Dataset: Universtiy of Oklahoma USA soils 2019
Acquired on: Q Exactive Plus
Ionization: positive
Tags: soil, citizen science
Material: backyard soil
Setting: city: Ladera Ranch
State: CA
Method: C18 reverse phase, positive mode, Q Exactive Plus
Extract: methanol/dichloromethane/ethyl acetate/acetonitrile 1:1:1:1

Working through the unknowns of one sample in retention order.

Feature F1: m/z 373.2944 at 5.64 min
strong (>30%): 55.055 [C4H7+] 57.071 [C4H9+] 67.055 [C5H7+] 69.070 [C5H9+] 81.070 [C6H9+] 83.086 [C6H11+] 95.086 [C7H11+] 109.101 [C8H13+] 355.283 373.295 [precursor]
medium (5-30%): 57.034 [C3H5O+] 71.086 [C5H11+] 79.055 [C6H7+] 85.102 [C6H13+] 91.054 [C7H7+] 93.070 [C7H9+] 97.102 [C7H13+] 99.080 [C6H11O+] 107.086 [C8H11+] 119.086 [C9H11+] 121.101 [C9H13+] 123.117 [C9H15+] 133.101 [C10H13+] 137.132 [C10H17+] 161.132 [C12H17+] 245.227 [C18H29+] 263.238 [C18H31O+] 299.258 [C18H35O3+ (C3H6O2 lost)]
weak (<5%): 71.049 [C4H7O+] 74.097 125.133 [C9H17+] 135.117 [C10H15+] 147.115
Assignment: Tentatively the lipid MG 18:1;O (C21H40O5, [M+H]+).

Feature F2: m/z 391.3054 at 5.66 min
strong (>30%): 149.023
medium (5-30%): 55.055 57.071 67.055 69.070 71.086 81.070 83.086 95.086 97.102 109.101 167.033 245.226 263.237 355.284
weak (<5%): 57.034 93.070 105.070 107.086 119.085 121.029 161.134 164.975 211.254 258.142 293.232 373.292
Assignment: Likely formula C21H42O6 ([M+H]+, ion C21H43O6+).

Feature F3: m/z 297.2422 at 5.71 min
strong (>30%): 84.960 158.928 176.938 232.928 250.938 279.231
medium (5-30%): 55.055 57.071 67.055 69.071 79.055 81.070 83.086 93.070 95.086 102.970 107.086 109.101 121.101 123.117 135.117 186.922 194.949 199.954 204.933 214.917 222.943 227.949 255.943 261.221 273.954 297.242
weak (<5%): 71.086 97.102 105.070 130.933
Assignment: Best ion formula, uncertain: C18H33O3+. Some main peaks are unassigned, so the spectrum may be mixed.

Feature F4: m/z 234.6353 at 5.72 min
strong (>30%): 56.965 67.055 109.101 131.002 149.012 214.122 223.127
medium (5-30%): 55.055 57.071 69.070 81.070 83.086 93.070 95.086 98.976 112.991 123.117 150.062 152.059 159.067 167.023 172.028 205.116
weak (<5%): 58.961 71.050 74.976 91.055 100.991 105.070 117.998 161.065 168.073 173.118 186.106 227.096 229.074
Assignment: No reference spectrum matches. Formula: undetermined.

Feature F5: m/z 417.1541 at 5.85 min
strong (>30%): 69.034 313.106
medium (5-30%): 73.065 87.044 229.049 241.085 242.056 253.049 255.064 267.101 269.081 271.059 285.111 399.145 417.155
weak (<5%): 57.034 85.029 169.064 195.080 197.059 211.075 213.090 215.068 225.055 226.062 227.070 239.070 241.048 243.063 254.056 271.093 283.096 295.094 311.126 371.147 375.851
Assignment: Likely formula C22H24O8 ([M+H]+, ion C22H25O8+).

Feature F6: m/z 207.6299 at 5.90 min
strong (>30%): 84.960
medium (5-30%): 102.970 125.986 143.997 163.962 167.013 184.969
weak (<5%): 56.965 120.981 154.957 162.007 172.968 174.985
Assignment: Likely inorganic or metal-containing ion.

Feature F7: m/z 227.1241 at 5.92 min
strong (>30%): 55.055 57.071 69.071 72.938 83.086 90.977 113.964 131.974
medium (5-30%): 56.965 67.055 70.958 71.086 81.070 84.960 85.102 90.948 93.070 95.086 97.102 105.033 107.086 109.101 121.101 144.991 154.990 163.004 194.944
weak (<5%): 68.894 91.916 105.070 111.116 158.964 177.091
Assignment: Best ion formula, uncertain: C10H20NaO4+. This spectrum alone may not be enough to confirm it. Some main peaks are unassigned, so the spectrum may be mixed.

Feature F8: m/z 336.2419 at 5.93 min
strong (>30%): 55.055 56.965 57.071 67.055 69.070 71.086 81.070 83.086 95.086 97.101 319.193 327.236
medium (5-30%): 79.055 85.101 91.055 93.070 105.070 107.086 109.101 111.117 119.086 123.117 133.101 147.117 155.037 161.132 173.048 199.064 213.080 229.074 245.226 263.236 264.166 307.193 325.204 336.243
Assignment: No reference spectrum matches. Formula: undetermined. By mass alone: 161.132 C12H17+, 147.117 C11H15+, 133.101 C10H13+, 123.117 C9H15+, 119.086 C9H11+, 111.117 C8H15+, 109.101 C8H13+, 107.086 C8H11+, 105.070 C8H9+, 97.101 C7H13+, 95.086 C7H11+, 93.070 C7H9+, 91.055 C7H7+, 85.101 C6H13+, 83.086 C6H11+, 81.070 C6H9+, 79.055 C6H7+, 71.086 C5H11+, 69.070 C5H9+, 67.055 C5H7+, 57.071 C4H9+, 55.055 C4H7+.
